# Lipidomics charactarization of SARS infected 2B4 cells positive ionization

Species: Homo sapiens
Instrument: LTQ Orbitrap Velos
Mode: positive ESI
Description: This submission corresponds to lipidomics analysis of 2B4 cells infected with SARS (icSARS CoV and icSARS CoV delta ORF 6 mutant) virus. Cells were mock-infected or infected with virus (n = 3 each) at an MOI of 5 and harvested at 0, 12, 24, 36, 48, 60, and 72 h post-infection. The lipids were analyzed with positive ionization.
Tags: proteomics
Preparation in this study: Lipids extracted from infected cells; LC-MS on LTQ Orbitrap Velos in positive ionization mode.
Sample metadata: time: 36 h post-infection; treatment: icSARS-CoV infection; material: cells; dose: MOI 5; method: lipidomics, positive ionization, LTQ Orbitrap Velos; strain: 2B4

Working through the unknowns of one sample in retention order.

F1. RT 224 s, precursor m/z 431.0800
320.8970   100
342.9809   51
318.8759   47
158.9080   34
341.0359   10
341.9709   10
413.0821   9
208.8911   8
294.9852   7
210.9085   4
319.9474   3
Reads as inorganic or metal-containing ion.

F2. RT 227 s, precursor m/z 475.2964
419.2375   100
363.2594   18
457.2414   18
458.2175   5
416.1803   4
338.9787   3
Ranked ion formulas (unconfirmed): C27H43N2O3S+, score 0.08.

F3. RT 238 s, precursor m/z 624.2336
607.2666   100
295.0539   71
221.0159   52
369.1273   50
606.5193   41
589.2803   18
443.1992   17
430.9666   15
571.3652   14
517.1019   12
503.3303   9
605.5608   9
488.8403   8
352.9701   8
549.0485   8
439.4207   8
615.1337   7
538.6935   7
Reads as siloxane background ion. This scan alone may not settle the call.

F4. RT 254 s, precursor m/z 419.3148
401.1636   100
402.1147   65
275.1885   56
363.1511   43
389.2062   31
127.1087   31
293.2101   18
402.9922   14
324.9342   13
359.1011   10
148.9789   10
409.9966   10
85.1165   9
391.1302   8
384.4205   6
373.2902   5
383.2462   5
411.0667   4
Best ion formula, uncertain: C26H43O4+. Some main peaks are unassigned, so the spectrum may be mixed.

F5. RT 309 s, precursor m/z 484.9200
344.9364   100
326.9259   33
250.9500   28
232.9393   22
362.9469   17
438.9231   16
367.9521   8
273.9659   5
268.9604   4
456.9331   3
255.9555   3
Reads as inorganic or metal-containing ion.

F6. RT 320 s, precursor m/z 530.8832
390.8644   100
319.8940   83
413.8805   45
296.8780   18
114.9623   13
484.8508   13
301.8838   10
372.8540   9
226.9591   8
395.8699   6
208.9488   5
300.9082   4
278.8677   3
Reads as inorganic or metal-containing ion.

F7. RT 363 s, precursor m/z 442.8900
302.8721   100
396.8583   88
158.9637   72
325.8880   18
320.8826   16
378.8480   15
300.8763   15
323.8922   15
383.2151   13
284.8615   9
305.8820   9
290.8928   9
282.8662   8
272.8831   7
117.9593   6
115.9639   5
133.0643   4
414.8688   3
Reads as inorganic or metal-containing ion.

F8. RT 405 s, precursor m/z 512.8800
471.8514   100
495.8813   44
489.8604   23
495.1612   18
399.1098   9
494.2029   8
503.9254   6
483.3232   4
Reads as inorganic or metal-containing ion. This scan alone may not settle the call.

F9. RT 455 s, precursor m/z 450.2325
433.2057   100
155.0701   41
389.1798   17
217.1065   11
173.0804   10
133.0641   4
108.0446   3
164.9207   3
Likely 1,4,7,14,17,20-hexaoxacyclohexacosane-8,13,21,26-tetrone, O=C1CCCCC(=O)OCCOCCOC(=O)CCCCC(=O)OCCOCCO1 (C20H32O10, [M+NH4]+).
Ranked candidates for C20H32O10 [M+NH4]+: 1,4,7,14,17,20-hexaoxacyclohexacosane-8,13,21,26-tetrone, O=C1CCCCC(=O)OCCOCCOC(=O)CCCCC(=O)OCCOCCO1 73%; other 27%
Fragment ions: m/z 155.0701 C8H11O3+; m/z 173.0804 C8H13O4+; m/z 217.1065 C10H17O5+; m/z 389.1798 C18H29O9+ (loss of C2H7NO); m/z 433.2057 C20H33O10+ (loss of NH3)

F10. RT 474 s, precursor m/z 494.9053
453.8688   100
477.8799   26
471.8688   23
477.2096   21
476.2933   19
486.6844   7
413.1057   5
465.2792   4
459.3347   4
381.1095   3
Reads as inorganic or metal-containing ion. This scan alone may not settle the call.

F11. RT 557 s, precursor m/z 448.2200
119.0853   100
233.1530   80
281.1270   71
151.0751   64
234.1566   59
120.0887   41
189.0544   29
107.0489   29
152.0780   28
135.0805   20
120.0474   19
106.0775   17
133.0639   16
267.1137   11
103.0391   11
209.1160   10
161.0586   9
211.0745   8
Low-mass fragments fit 135.0805 C9H11O+, 119.0853 C9H11+, 103.0391 C4H7O3+.

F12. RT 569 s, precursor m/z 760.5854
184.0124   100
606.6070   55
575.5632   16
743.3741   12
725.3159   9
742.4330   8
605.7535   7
A weak lead: PC 34:1, C42H83NO8P, [M]+. This scan alone may not settle the call.

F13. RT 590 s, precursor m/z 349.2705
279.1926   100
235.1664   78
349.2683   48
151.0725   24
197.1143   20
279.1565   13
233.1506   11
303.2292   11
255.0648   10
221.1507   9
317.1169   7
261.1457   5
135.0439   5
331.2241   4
Ranked ion formulas (unconfirmed): C20H38NaO3+, score 0.16. Precursor loses C2H6O to 303.2292.

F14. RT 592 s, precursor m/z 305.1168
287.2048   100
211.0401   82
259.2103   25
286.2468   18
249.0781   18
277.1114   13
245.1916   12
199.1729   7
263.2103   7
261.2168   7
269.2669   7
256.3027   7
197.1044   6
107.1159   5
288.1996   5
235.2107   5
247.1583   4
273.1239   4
Ion formula C20H17O3+; adduct and structure open. This scan alone may not settle the call. Some main peaks are unassigned, so the spectrum may be mixed.

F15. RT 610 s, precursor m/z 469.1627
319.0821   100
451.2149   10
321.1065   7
Ranked ion formulas (unconfirmed): C21H29N2O8S+, score 0.16.
